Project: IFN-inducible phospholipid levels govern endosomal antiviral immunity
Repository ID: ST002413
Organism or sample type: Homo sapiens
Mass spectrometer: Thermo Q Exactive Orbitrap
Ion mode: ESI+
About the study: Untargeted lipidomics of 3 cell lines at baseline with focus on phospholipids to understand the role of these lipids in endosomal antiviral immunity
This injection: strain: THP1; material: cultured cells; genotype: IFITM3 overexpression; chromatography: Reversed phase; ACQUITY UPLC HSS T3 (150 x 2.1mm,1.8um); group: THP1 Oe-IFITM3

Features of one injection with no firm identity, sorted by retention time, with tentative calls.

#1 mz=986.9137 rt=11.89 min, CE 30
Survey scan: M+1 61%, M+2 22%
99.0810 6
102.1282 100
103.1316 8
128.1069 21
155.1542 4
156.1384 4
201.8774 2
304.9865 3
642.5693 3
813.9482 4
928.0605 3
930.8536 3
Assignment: By mass alone: 102.1282 C6H16N+, 99.0810 C6H11O+.

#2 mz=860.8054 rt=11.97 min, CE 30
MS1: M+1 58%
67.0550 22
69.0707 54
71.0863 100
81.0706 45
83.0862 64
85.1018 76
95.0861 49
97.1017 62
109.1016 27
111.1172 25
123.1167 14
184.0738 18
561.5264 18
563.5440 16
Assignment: Likely formula C55H102O5 ([M+NH4]+, ion C55H106NO5+). Estimated probability 0.80.
Peak assignments: 563.5440 C37H71O3+ | 561.5264 C37H69O3+ | 184.0738 C9H12O4+• | 123.1167 C9H15+ | 111.1172 C8H15+ | 109.1016 C8H13+ | 97.1017 C7H13+ | 95.0861 C7H11+ | 85.1018 C6H13+ | 83.0862 C6H11+ | 81.0706 C6H9+ | 71.0863 C5H11+ | 69.0707 C5H9+ | 67.0550 C5H7+

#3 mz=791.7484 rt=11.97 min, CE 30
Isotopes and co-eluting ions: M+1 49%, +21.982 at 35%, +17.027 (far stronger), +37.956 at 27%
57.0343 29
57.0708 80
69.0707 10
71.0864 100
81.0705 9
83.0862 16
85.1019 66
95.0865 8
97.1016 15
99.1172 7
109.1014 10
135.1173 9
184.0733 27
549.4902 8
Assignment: Ion formula probably C51H99O5+.
Peak assignments: 549.4902 C35H65O4+ | 184.0733 C9H12O4+• | 135.1173 C10H15+ | 109.1014 C8H13+ | 99.1172 C7H15+ | 97.1016 C7H13+ | 95.0865 C7H11+ | 85.1019 C6H13+ | 83.0862 C6H11+ | 81.0705 C6H9+ | 71.0864 C5H11+ | 69.0707 C5H9+ | 57.0708 C4H9+ | 57.0343 C3H5O+

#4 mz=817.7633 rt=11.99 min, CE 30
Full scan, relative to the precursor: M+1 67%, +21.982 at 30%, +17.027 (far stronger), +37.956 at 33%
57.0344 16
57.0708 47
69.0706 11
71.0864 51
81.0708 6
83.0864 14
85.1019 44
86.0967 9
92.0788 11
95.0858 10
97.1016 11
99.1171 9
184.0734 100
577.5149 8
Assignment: By mass alone: 99.1171 C7H15+, 97.1016 C7H13+, 95.0858 C7H11+, 86.0967 C5H12N+, 85.1019 C6H13+, 83.0864 C6H11+, 81.0708 C6H9+, 69.0706 C5H9+.

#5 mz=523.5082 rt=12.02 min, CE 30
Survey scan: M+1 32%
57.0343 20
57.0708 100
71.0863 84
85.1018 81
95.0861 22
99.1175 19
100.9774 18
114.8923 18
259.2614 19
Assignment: Ion formula probably C34H67O3+. Estimated probability 0.62.
Peak assignments: 99.1175 C7H15+ | 95.0861 C7H11+ | 85.1018 C6H13+ | 71.0863 C5H11+ | 57.0708 C4H9+ | 57.0343 C3H5O+

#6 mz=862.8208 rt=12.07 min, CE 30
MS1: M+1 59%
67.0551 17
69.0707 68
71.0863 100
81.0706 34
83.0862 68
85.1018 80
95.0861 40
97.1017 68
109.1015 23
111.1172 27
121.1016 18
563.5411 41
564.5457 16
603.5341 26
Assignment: Ion formula probably C55H108NO5+. Estimated probability 0.67.
Peak assignments: 563.5411 C37H71O3+ | 121.1016 C9H13+ | 111.1172 C8H15+ | 109.1015 C8H13+ | 97.1017 C7H13+ | 95.0861 C7H11+ | 85.1018 C6H13+ | 83.0862 C6H11+ | 81.0706 C6H9+ | 71.0863 C5H11+ | 69.0707 C5H9+ | 67.0551 C5H7+

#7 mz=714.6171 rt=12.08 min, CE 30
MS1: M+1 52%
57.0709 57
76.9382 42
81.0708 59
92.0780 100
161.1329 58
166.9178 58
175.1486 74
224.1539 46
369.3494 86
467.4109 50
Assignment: Ion formula probably C49H80NO2+.

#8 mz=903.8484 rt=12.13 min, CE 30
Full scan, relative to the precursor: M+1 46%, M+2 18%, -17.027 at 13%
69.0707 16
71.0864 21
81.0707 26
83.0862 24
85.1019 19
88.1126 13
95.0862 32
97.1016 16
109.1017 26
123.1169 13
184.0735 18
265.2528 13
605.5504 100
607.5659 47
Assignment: Ion formula probably C57H111N2O5+. Another ion of the same compound would help confirm this. Estimated probability 0.63.
Peak assignments: 265.2528 C18H33O+ | 184.0735 C9H12O4+• | 123.1169 C9H15+ | 109.1017 C8H13+ | 97.1016 C7H13+ | 95.0862 C7H11+ | 88.1126 C5H14N+ | 85.1019 C6H13+ | 83.0862 C6H11+ | 81.0707 C6H9+ | 71.0864 C5H11+ | 69.0707 C5H9+

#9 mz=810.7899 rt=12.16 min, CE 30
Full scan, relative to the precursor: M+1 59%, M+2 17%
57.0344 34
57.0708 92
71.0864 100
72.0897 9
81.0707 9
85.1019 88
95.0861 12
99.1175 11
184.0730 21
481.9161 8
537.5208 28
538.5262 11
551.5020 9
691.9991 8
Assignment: Likely formula C51H100O5 ([M+NH4]+, ion C51H104NO5+). Class: Glycerolipids. Estimated probability 0.86.
Peak assignments: 99.1175 C7H15+ | 95.0861 C7H11+ | 85.1019 C6H13+ | 81.0707 C6H9+ | 71.0864 C5H11+ | 57.0708 C4H9+ | 57.0344 C3H5O+

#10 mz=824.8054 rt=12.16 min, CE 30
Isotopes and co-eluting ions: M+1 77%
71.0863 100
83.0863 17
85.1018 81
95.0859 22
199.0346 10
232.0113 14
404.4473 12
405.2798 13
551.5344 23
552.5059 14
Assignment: Likely formula C52H102O5 ([M+NH4]+, ion C52H106NO5+). Class: Glycerolipids. Estimated probability 0.82.
Peak assignments: 95.0859 C7H11+ | 85.1018 C6H13+ | 83.0863 C6H11+ | 71.0863 C5H11+

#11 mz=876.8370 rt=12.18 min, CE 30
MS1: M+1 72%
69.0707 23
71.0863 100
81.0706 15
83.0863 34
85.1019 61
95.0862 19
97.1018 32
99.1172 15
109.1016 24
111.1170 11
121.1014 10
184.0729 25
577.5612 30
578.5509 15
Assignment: Ion formula probably C56H110NO5+. Estimated probability 0.59.
Peak assignments: 184.0729 C9H12O4+• | 121.1014 C9H13+ | 111.1170 C8H15+ | 109.1016 C8H13+ | 99.1172 C7H15+ | 97.1018 C7H13+ | 95.0862 C7H11+ | 85.1019 C6H13+ | 83.0863 C6H11+ | 81.0706 C6H9+ | 71.0863 C5H11+ | 69.0707 C5H9+

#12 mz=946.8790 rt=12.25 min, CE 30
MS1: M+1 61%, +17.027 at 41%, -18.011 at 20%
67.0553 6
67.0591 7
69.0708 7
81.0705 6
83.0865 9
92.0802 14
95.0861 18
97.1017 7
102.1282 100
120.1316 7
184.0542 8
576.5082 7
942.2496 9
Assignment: Ion formula probably C60H116NO6+. Class: Glycerolipids. Estimated probability 0.81.
Peak assignments: 97.1017 C7H13+ | 95.0861 C7H11+ | 83.0865 C6H11+ | 81.0705 C6H9+ | 69.0708 C5H9+ | 67.0553 C5H7+

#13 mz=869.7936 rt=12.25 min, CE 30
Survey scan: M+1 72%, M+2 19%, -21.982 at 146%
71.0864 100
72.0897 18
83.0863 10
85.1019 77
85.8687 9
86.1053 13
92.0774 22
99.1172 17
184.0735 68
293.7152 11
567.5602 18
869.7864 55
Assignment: By mass alone: 99.1172 C7H15+, 85.1019 C6H13+, 83.0863 C6H11+.

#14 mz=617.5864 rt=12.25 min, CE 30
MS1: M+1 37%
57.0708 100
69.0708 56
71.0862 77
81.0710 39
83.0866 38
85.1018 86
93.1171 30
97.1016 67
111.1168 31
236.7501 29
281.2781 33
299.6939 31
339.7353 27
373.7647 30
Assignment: Ion formula probably C41H77O3+. Estimated probability 0.62.
Candidates for C41H76O3 [M+H]+, with the chance of each: CC(C)CCCCCCCCCCCCCCCOCC(CO)OCCCCCCCCC1CCC2C(C1)C1C3CCC3C21 (in silico), p=0.04 | CC(C)CCCCCCCCCCCCCCCOCC(CO)OCCCCCCCCC1CCC2C3C=CCCC3C2C1 (in silico), p=0.03 | CCCCCCCCCCCCCCCCCCOCC(CO)OCCCCCCCCC1CCC2C(C1)C1C3CCC3C21 (in silico), p=0.03 | something else, p=0.90
Peak assignments: 111.1168 C8H15+ | 97.1016 C7H13+ | 85.1018 C6H13+ | 83.0866 C6H11+ | 81.0710 C6H9+ | 71.0862 C5H11+ | 69.0708 C5H9+ | 57.0708 C4H9+

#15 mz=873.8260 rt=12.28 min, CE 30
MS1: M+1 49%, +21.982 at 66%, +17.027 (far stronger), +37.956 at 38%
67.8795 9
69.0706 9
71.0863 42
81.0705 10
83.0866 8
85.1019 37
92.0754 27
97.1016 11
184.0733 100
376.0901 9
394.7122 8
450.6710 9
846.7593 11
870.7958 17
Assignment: By mass alone: 97.1016 C7H13+, 85.1019 C6H13+, 81.0705 C6H9+, 71.0863 C5H11+, 69.0706 C5H9+.

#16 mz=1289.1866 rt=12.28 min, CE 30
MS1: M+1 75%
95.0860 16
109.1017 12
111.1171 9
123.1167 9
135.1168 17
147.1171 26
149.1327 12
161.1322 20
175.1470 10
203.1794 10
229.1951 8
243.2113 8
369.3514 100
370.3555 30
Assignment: By mass alone: 149.1327 C11H17+, 147.1171 C11H15+, 135.1168 C10H15+, 111.1171 C8H15+, 109.1017 C8H13+, 95.0860 C7H11+.

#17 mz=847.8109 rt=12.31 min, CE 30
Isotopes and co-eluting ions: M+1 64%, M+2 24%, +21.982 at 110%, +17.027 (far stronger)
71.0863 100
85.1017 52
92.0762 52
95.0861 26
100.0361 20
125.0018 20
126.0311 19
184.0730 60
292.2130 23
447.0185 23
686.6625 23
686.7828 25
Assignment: By mass alone: 95.0861 C7H11+, 85.1017 C6H13+, 71.0863 C5H11+.

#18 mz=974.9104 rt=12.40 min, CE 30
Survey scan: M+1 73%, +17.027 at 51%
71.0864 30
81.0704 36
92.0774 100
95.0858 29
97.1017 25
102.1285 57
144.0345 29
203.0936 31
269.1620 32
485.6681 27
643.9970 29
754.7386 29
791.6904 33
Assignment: Ion formula probably C62H120NO6+.

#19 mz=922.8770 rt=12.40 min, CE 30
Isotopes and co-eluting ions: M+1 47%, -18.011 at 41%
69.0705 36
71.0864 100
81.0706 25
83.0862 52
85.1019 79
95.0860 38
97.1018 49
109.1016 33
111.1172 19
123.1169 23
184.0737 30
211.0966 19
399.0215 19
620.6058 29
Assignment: By mass alone: 123.1169 C9H15+, 111.1172 C8H15+, 109.1016 C8H13+, 97.1018 C7H13+, 95.0860 C7H11+, 85.1019 C6H13+, 83.0862 C6H11+, 81.0706 C6H9+, 69.0705 C5H9+.

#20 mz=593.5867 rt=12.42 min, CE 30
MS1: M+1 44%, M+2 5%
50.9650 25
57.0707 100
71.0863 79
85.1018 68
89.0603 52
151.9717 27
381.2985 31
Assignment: Ion formula probably C39H77O3+. Estimated probability 0.51.
Peak assignments: 85.1018 C6H13+ | 71.0863 C5H11+ | 57.0707 C4H9+

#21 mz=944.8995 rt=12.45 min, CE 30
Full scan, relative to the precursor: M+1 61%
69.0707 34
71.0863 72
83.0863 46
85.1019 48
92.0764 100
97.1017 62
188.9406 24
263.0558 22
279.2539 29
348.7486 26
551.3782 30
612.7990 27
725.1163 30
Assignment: Ion formula probably C61H118NO5+.

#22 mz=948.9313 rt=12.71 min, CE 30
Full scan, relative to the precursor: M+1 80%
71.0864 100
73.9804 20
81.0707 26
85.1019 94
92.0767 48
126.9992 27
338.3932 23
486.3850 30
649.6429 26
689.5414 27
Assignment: By mass alone: 85.1019 C6H13+, 81.0707 C6H9+.

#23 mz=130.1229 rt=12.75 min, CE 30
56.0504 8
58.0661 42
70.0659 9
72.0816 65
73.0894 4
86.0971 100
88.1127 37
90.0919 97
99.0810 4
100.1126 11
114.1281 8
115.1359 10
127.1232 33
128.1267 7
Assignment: Likely formula C7H15NO ([M+H]+, ion C7H16NO+). Estimated probability 0.84. The spectrum may be mixed.
Peak assignments: 100.1126 C6H14N+ | 99.0810 C6H11O+ | 90.0919 C4H12NO+ | 88.1127 C5H14N+ | 86.0971 C5H12N+ | 72.0816 C4H10N+ | 70.0659 C4H8N+ | 58.0661 C3H8N+ | 56.0504 C3H6N+

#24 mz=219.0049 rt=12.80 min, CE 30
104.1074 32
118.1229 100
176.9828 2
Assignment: Not annotated. The spectrum may be mixed.

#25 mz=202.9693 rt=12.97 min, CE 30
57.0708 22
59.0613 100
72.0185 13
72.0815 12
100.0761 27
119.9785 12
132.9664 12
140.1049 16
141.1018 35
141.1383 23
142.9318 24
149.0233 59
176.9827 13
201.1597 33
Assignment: No annotation. The spectrum may be mixed.

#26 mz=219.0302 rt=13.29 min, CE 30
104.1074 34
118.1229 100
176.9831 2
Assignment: Unknown. The spectrum may be mixed.

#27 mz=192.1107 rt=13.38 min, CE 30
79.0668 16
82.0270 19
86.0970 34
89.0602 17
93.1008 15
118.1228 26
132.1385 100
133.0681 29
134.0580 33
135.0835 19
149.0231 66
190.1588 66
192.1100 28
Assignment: By mass alone: 118.1228 C6H16NO+, 86.0970 C5H12N+. Often a marker: 86.0970 (leucine or isoleucine immonium); isomers are possible. The spectrum may be mixed.

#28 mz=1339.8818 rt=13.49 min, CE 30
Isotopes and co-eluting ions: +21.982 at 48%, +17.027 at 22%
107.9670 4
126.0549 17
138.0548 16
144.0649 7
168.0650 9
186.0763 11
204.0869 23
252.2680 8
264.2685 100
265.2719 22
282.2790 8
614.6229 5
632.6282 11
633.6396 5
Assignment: Composition C68H127N2O23+; not identified further.

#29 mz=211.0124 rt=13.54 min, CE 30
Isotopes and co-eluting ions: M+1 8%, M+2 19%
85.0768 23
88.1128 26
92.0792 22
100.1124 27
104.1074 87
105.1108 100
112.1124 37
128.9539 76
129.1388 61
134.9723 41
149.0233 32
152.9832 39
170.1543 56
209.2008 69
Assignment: Unassigned.
